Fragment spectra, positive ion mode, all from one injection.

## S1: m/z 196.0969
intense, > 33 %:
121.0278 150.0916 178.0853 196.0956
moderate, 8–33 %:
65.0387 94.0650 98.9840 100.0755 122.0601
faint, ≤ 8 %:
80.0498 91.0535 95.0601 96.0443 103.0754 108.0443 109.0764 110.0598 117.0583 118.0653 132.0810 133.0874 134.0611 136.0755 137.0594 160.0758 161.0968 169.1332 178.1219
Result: By mass alone: 150.0916 C9H12NO+, 136.0755 C8H10NO+, 132.0810 C9H10N+, 122.0601 C7H8NO+, 118.0653 C8H8N+, 110.0598 C6H8NO+, 108.0443 C6H6NO+, 103.0754 C5H11O2+, 100.0755 C5H10NO+, 96.0443 C5H6NO+, 94.0650 C6H8N+, 80.0498 C5H6N+, 65.0387 C5H5+. Formula: undetermined. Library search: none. Retention time: 4.8 min.

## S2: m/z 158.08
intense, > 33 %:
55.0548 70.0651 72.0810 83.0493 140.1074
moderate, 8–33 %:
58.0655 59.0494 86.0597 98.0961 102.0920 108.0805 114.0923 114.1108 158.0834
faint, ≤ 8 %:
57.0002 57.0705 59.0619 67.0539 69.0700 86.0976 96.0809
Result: By mass alone: 108.0805 C7H10N+, 98.0961 C6H12N+, 96.0809 C6H10N+, 86.0597 C4H8NO+, 83.0493 C5H7O+, 72.0810 C4H10N+, 70.0651 C4H8N+, 69.0700 C5H9+, 67.0539 C5H7+, 59.0494 C3H7O+, 58.0655 C3H8N+. Often a marker: 70.0651 (proline immonium); isomers are possible. Formula: undetermined. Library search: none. Retention time: 4.8 min.

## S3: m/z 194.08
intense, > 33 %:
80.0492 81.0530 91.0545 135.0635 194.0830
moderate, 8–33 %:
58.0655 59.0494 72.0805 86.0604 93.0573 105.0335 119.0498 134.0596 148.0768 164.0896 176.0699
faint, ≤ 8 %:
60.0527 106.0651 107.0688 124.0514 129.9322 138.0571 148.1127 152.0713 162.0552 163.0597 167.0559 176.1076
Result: By mass alone: 134.0596 C8H8NO+, 106.0651 C7H8N+, 91.0545 C7H7+, 86.0604 C4H8NO+, 80.0492 C5H6N+, 72.0805 C4H10N+, 59.0494 C3H7O+, 58.0655 C3H8N+. Often a marker: 91.0545 (benzyl or tropylium); isomers are possible. Formula: undetermined. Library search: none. Retention time: 4.9 min.

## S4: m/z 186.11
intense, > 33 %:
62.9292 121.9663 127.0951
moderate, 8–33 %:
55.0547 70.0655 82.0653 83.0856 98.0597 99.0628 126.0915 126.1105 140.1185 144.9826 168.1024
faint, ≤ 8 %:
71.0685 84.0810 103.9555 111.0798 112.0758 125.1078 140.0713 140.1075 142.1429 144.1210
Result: By mass alone: 140.1185 C7H14N3+. Formula: undetermined. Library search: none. Retention time: 4.9 min.

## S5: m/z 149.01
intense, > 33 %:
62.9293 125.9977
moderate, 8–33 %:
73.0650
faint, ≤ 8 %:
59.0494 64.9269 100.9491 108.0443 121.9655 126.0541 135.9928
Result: Formula: undetermined. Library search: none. Retention time: 4.9 min.

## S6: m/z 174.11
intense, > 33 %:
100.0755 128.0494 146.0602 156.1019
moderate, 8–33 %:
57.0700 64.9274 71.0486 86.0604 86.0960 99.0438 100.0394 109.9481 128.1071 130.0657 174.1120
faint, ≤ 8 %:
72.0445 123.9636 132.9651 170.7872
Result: By mass alone: 100.0755 C5H10NO+, 100.0394 C4H6NO2+. Formula: undetermined. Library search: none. Retention time: 4.9 min.

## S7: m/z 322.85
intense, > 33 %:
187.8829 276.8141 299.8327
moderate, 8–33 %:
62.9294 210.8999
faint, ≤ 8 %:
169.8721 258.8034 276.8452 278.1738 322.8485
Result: Reads as inorganic or metal-containing ion. Retention time: 4.9 min.

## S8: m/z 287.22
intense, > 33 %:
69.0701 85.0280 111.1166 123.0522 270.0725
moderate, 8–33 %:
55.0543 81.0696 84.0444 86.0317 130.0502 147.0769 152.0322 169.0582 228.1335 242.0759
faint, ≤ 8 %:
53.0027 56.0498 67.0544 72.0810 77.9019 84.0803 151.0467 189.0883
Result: By mass alone: 111.1166 C8H15+, 85.0280 C4H5O2+, 84.0444 C4H6NO+, 81.0696 C6H9+, 72.0810 C4H10N+, 69.0701 C5H9+, 67.0544 C5H7+, 55.0543 C4H7+. Often a marker: 84.0444 (glutamate or glutamine fragment); isomers are possible. Formula: undetermined. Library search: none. Retention time: 4.9 min.

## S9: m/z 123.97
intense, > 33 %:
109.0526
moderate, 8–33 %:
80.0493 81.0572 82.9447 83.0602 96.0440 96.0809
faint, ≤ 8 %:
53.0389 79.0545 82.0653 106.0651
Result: Formula: undetermined. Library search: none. Retention time: 4.9 min.

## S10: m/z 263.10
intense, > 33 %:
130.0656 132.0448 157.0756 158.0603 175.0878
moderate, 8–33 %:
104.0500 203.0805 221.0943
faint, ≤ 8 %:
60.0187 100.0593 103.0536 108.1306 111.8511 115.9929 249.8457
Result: By mass alone: 104.0500 C7H6N+. Formula: undetermined. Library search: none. Retention time: 4.9 min.

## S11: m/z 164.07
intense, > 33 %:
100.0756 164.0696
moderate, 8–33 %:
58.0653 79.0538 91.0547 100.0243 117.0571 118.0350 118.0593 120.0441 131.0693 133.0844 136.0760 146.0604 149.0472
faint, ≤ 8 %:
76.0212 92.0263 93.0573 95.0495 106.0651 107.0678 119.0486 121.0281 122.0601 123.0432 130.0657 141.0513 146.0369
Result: By mass alone: 136.0760 C8H10NO+, 120.0441 C7H6NO+, 100.0756 C5H10NO+, 91.0547 C7H7+, 79.0538 C6H7+, 58.0653 C3H8N+. Often a marker: 136.0760 (tyrosine immonium); isomers are possible. Formula: undetermined. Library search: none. Retention time: 4.9 min.

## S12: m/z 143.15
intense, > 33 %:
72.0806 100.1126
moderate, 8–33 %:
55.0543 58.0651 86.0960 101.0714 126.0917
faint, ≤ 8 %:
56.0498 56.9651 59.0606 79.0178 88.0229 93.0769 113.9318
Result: Possibly a dimer of the ion at 72.0806. Formula: undetermined. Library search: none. Retention time: 4.9 min.

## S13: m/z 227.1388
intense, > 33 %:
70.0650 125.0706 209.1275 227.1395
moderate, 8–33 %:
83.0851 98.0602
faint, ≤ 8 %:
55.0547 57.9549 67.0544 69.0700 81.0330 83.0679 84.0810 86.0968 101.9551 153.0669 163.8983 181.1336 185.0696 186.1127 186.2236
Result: By mass alone: 125.0706 C6H9N2O+, 98.0602 C5H8NO+, 86.0968 C5H12N+, 84.0810 C5H10N+, 83.0851 C6H11+, 70.0650 C4H8N+, 69.0700 C5H9+, 67.0544 C5H7+, 55.0547 C4H7+. Often a marker: 70.0650 (proline immonium); isomers are possible. Formula: undetermined. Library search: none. Retention time: 4.9 min.

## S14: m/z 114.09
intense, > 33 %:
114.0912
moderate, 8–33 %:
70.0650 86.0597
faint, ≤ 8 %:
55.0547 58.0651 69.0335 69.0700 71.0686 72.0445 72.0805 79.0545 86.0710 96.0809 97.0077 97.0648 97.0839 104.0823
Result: By mass alone: 97.0648 C6H9O+, 96.0809 C6H10N+, 86.0710 C3H8N3+, 86.0597 C4H8NO+, 72.0805 C4H10N+, 72.0445 C3H6NO+, 70.0650 C4H8N+, 69.0700 C5H9+, 69.0335 C4H5O+, 58.0651 C3H8N+, 55.0547 C4H7+. Often a marker: 70.0650 (proline immonium); isomers are possible. Formula: undetermined. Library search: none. Retention time: 4.9 min.

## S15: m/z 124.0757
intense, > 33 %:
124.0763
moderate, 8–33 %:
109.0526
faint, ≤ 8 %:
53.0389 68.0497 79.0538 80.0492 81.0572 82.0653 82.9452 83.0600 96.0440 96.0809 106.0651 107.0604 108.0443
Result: By mass alone: 96.0809 C6H10N+, 96.0440 C5H6NO+, 83.0600 C4H7N2+, 80.0492 C5H6N+, 79.0538 C6H7+. Formula: undetermined. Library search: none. Retention time: 4.9 min.

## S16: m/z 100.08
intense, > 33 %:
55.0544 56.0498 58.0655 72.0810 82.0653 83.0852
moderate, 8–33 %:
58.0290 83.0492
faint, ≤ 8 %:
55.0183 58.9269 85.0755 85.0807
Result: Formula: undetermined. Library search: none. Retention time: 5.0 min.

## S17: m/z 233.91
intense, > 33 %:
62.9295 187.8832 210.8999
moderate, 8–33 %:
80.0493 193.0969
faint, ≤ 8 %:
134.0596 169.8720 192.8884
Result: Reads as inorganic or metal-containing ion. This scan alone may not settle the call. Retention time: 5.0 min.

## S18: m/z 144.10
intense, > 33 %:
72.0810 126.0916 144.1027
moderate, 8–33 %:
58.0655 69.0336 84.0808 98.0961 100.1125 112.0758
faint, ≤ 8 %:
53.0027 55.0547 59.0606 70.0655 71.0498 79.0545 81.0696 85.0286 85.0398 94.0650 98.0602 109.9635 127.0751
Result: By mass alone: 98.0961 C6H12N+, 85.0398 C3H5N2O+, 84.0808 C5H10N+, 72.0810 C4H10N+, 69.0336 C4H5O+. Often a marker: 84.0808 (lysine or pipecolate immonium); isomers are possible. Formula: undetermined. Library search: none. Retention time: 5.0 min.

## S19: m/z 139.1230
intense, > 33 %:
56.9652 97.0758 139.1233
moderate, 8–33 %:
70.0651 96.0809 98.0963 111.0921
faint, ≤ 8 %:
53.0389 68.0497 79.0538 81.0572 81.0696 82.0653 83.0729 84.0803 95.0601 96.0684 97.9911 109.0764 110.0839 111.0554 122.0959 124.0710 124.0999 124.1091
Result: Possibly a dimer of the ion at 70.0651. By mass alone: 111.0921 C6H11N2+, 109.0764 C6H9N2+, 98.0963 C6H12N+, 97.0758 C5H9N2+, 96.0809 C6H10N+, 95.0601 C5H7N2+, 82.0653 C5H8N+, 81.0696 C6H9+, 79.0538 C6H7+, 70.0651 C4H8N+, 68.0497 C4H6N+. Often a marker: 70.0651 (proline immonium); isomers are possible. Formula: undetermined. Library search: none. Retention time: 5.0 min.

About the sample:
Species: Homo sapiens
Instrument: Q Exactive
Extract: chloroform/methanol/water (1:3:1)
Material: urine
Clinical group: resistant hypertension patients
Smoking: ExSmoker
Method: pHILIC, Q Exactive, positive mode MS/MS
Dataset: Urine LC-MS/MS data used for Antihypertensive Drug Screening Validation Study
